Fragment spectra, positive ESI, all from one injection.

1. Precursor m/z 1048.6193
126.0222 = 669 "C2H8NO3S+" / 159.1169 = 117 "C12H15+" / 199.1486 = 128 "C15H19+" / 208.0641 = 192 "C7H14NO4S+" / 209.1328 = 283 / 211.1484 = 61 "C16H19+" / 213.1641 = 130 "C16H21+" / 227.1431 = 254 "C16H19O+" / 227.1795 = 99 "C17H23+" / 319.2421 = 362 / 320.2455 = 81 / 337.2527 = 683 / 338.2560 = 160 / 462.2674 = 999 / 463.2707 = 263 / 480.2778 = 256 / 481.2813 = 68 / 498.2884 = 137
Annotation: Likely Taurocholic acid, CC(CCC(=O)NCCS(=O)(=O)O)C1CCC2C3C(O)CC4CC(O)CCC4(C)C3CC(O)C12C or a close isomer (C26H45NO7S, [2M+NH4]+). Likely class: Steroids and steroid derivatives. Another ion of the same compound would help confirm this. Estimated probability 0.75. It comes off at 215 s.

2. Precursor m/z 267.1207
97.0650 = 163 "C6H9O+" / 101.0598 = 164 "C5H9O2+" / 109.0650 = 502 "C7H9O+" / 111.0443 = 158 "C6H7O2+" / 111.0807 = 159 "C7H11O+" / 113.0598 = 332 "C6H9O2+" / 119.0857 = 148 "C9H11+" / 121.1014 = 309 / 123.0807 = 999 / 139.0758 = 162 "C8H11O2+" / 149.0962 = 155 "C10H13O+" / 163.1117 = 228 "C11H15O+" / 165.0912 = 466 "C10H13O2+" / 169.0860 = 857 "C9H13O3+" / 191.1070 = 216 "C12H15O2+" / 193.0841 = 905 "C9H14NaO3+" / 209.1175 = 259 "C12H17O3+" / 267.1205 = 883 "precursor"
Annotation: Likely formula C12H20O5 ([M+Na]+, ion C12H20NaO5+). Estimated probability 0.81. It comes off at 180 s.

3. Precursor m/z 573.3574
81.0701 = 151 "C6H9+" / 95.0856 = 196 "C7H11+" / 109.1014 = 148 "C8H13+" / 121.1016 = 150 / 123.0419 = 152 / 123.0807 = 130 / 126.0222 = 999 "C2H8NO3S+" / 135.1171 = 134 "C10H15+" / 147.1172 = 180 "C11H15+" / 159.1169 = 273 "C12H15+" / 161.1326 = 236 "C12H17+" / 253.1951 = 313 "C19H25+" / 267.2111 = 150 "C20H27+" / 269.1903 = 195 "C19H25O+" / 367.3002 = 143 "C26H39O+" / 377.2843 = 224 / 502.2992 = 178 "C29H44NO4S+" / 520.3110 = 252 "C29H46NO5S+"
Annotation: Likely formula C29H49NO7S ([M+NH4]+, ion C29H53N2O7S+). Estimated probability 0.85. It comes off at 231 s.

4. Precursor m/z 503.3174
81.0701 = 298 "C6H9+" / 95.0857 = 320 "C7H11+" / 97.0649 = 696 "C6H9O+" / 99.0441 = 344 "C5H7O2+" / 101.0599 = 322 "C5H9O2+" / 109.0649 = 423 "C7H9O+" / 113.0598 = 318 "C6H9O2+" / 115.0756 = 290 "C6H11O2+" / 121.1015 = 388 / 123.0807 = 820 / 126.0222 = 619 "C2H8NO3S+" / 169.0863 = 358 "C9H13O3+" / 175.1486 = 320 "C13H19+" / 201.1642 = 398 "C15H21+" / 283.2424 = 414 / 325.2525 = 460 "C23H33O+" / 450.2679 = 999 "C25H40NO4S+" / 451.2701 = 358
Annotation: Likely CC(CC(=O)NCCS(=O)(=O)O)C1CCC2C3C(O)CC4CC(O)CCC4(C)C3CCC12C or a close isomer (C25H43NO6S, [M+NH4]+). Estimated probability 0.75. It comes off at 216 s.

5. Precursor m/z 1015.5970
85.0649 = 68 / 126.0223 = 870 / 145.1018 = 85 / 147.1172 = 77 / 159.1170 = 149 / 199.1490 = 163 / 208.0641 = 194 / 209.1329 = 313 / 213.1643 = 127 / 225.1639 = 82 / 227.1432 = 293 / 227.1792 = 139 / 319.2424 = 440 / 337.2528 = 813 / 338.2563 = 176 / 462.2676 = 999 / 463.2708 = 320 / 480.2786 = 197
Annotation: Small ions: 159.1170 C12H15+, 147.1172 C11H15+, 145.1018 C11H13+, 85.0649 C5H9O+. No formula scored well. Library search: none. It comes off at 215 s.

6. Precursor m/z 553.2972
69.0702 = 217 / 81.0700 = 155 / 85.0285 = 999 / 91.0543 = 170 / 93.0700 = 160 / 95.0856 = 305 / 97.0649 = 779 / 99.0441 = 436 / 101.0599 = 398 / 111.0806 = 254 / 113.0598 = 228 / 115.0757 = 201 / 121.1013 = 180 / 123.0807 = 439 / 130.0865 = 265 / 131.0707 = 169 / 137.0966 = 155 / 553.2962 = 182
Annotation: Small ions: 137.0966 C9H13O+, 131.0707 C6H11O3+, 130.0865 C6H12NO2+, 115.0757 C6H11O2+, 113.0598 C6H9O2+, 111.0806 C7H11O+, 101.0599 C5H9O2+, 99.0441 C5H7O2+, 97.0649 C6H9O+, 95.0856 C7H11+, 93.0700 C7H9+, 91.0543 C7H7+, 85.0285 C4H5O2+, 81.0700 C6H9+, 69.0702 C5H9+. Candidate ion formulas, none certain: C24H45N2O12+ 0.39. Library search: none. It comes off at 241 s.

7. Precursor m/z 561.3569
97.0648 = 134 "C6H9O+" / 123.0806 = 187 / 126.0223 = 749 "C2H8NO3S+" / 156.0327 = 539 "C3H10NO4S+" / 159.1171 = 162 "C12H15+" / 199.1487 = 169 "C15H19+" / 208.0643 = 200 "C7H14NO4S+" / 209.1328 = 422 / 213.1641 = 223 "C16H21+" / 227.1432 = 322 "C16H19O+" / 227.1800 = 178 "C17H23+" / 319.2422 = 514 "C16H35N2O2S+" / 337.2528 = 999 "C16H37N2O3S+" / 338.2558 = 243 / 462.2672 = 955 "C26H40NO4S+" / 463.2710 = 368 / 480.2782 = 208 "C26H42NO5S+" / 492.2785 = 289
Annotation: Likely formula C28H49NO7S ([M+NH4]+, ion C28H53N2O7S+). Estimated probability 0.73. It comes off at 213 s.

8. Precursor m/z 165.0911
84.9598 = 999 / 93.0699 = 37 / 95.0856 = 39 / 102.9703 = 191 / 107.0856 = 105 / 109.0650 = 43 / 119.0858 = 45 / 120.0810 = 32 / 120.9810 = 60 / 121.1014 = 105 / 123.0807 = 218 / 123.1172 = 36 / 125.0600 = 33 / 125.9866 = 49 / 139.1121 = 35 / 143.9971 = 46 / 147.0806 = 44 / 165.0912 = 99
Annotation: Ion formula C10H13O2+; adduct and structure open. Much of the strong signal is not assigned to this ion. It comes off at 178 s.

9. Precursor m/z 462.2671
95.0856 = 135 "C7H11+" / 97.0649 = 124 "C6H9O+" / 107.0856 = 134 "C8H11+" / 123.0806 = 138 / 126.0222 = 999 "C2H8NO3S+" / 133.1015 = 109 "C10H13+" / 159.1169 = 181 "C12H15+" / 185.1329 = 106 "C14H17+" / 199.1486 = 180 "C15H19+" / 208.0641 = 227 "C7H14NO4S+" / 209.1328 = 312 "C16H17+" / 213.1641 = 176 "C16H21+" / 227.1431 = 245 "C16H19O+" / 227.1794 = 128 "C17H23+" / 319.2421 = 331 "C24H31+" / 337.2526 = 546 "C24H33O+" / 338.2560 = 130 / 462.2674 = 285 "precursor"
Annotation: Ion formula probably C26H40NO4S+. Estimated probability 0.64. It comes off at 218 s.

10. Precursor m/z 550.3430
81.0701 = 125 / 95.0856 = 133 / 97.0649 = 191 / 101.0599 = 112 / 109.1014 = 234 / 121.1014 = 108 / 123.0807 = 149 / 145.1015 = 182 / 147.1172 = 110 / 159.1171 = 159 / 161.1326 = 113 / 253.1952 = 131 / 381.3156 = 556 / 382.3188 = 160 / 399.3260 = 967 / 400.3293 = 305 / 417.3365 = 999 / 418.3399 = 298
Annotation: Ion formula C27H52NO8S+; adduct and structure open. It comes off at 244 s.

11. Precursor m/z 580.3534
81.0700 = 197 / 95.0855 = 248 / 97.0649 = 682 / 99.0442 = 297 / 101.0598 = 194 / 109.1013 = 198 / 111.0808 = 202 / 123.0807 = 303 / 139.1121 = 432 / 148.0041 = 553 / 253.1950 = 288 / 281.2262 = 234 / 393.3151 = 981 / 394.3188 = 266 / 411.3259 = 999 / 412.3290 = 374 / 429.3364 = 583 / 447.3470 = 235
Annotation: Small ions: 139.1121 C9H15O+, 111.0808 C7H11O+, 109.1013 C8H13+, 101.0598 C5H9O2+, 99.0442 C5H7O2+, 97.0649 C6H9O+, 95.0855 C7H11+, 81.0700 C6H9+. No formula scored well. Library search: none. It comes off at 230 s.

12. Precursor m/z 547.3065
95.0856 = 64 "C7H11+" / 126.0223 = 999 "C2H8NO3S+" / 156.0327 = 204 "C3H10NO4S+" / 208.0641 = 306 "C7H14NO4S+" / 209.1328 = 66 / 227.1433 = 81 "C16H19O+" / 317.2267 = 90 / 323.2376 = 85 / 333.2215 = 292 / 334.2250 = 86 / 335.2372 = 127 / 351.2323 = 168 / 369.2430 = 64 / 458.2361 = 88 "C26H36NO4S+" / 460.2517 = 123 / 476.2466 = 159 "C26H38NO5S+" / 478.2631 = 102 / 494.2574 = 122 "C26H40NO6S+"
Annotation: Ion formula probably C26H47N2O8S+. A better scan would help confirm this. Estimated probability 0.72. It comes off at 195 s.

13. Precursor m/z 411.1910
72.0811 = 39 / 89.1074 = 42 "C4H13N2+" / 97.0649 = 111 "C6H9O+" / 99.0442 = 57 "C5H7O2+" / 101.0599 = 53 "C5H9O2+" / 113.0600 = 37 / 123.0807 = 73 / 145.0287 = 234 "C9H5O2+" / 147.0443 = 390 "C9H7O2+" / 148.0477 = 37 / 177.0549 = 999 "C10H9O3+" / 178.0583 = 122 / 218.1177 = 62 "C13H16NO2+" / 235.1442 = 314 "C13H19N2O2+" / 236.1476 = 44 / 248.1276 = 40 "C14H18NO3+" / 265.1548 = 214 "C14H21N2O3+" / 266.1582 = 45
Annotation: [M+H]+ of C23H26N2O5; best candidate, uncertain: COc1cc(C=CC(=O)NCCCCNC(=O)C=Cc2ccc(O)cc2)ccc1O. Estimated probability 0.70. It comes off at 201 s.
Possible structures for C23H26N2O5 [M+H]+ (probability): COc1cc(C=CC(=O)NCCCCNC(=O)C=Cc2ccc(O)cc2)ccc1O, p=0.70; Coumaroyl feruloylputrescine, COc1cc(C=CC(=O)N(CCCCN)C(=O)C=Cc2ccc(O)cc2)ccc1O, p=0.04; other, p=0.26

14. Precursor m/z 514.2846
85.0650 = 51 "C5H9O+" / 95.0856 = 67 "C7H11+" / 123.0806 = 46 / 126.0222 = 999 "C2H8NO3S+" / 145.1015 = 53 "C11H13+" / 157.1013 = 52 "C12H13+" / 159.1171 = 88 "C12H15+" / 163.1119 = 54 "C11H15O+" / 175.1124 = 66 "C12H15O+" / 208.0641 = 180 "C7H14NO4S+" / 211.1482 = 59 "C16H19+" / 317.2264 = 65 "C24H29+" / 335.2370 = 257 "C24H31O+" / 336.2398 = 72 / 353.2478 = 181 "C24H33O2+" / 371.2587 = 49 "C24H35O3+" / 460.2512 = 71 "C26H38NO4S+" / 478.2638 = 69 "C26H40NO5S+"
Annotation: Likely formula C26H43NO7S ([M+H]+, ion C26H44NO7S+). Estimated probability 0.80. It comes off at 191 s.
Possible structures for C26H43NO7S [M+H]+ (probability): 7-oxo-taurodeoxycholate, CC(CCC(=O)NCCS(=O)(=O)O)C1CCC2C3C(=O)CC4CC(O)CCC4(C)C3CC(O)C12C, p=0.11; CC(CCC(=O)NCCS(=O)(=O)O)C1CCC2C3C(=O)C(O)C4CC(O)CCC4(C)C3CCC12C (in silico), p=0.06; other, p=0.83

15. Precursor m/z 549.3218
126.0222 = 999 "C2H8NO3S+" / 199.1484 = 120 "C15H19+" / 208.0641 = 156 "C7H14NO4S+" / 209.1327 = 185 / 225.1639 = 136 "C17H21+" / 227.1433 = 169 "C16H19O+" / 235.1483 = 160 / 253.1588 = 155 / 317.2265 = 407 "C16H33N2O2S+" / 318.2299 = 137 / 335.2371 = 815 / 336.2405 = 249 / 353.2479 = 179 / 460.2516 = 452 "C26H38NO4S+" / 461.2546 = 142 / 478.2621 = 367 "C26H40NO5S+" / 479.2643 = 134 / 496.2722 = 181 "C26H42NO6S+"
Annotation: Ion formula probably C26H49N2O8S+. A better scan would help confirm this. Estimated probability 0.77. It comes off at 183 s.

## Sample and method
Organism or sample type: Mus musculus
Acquired on: Q Exactive
Treatment: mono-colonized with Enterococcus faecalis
Material: feces
Project: Mono-Colonized GF Reporter Mice
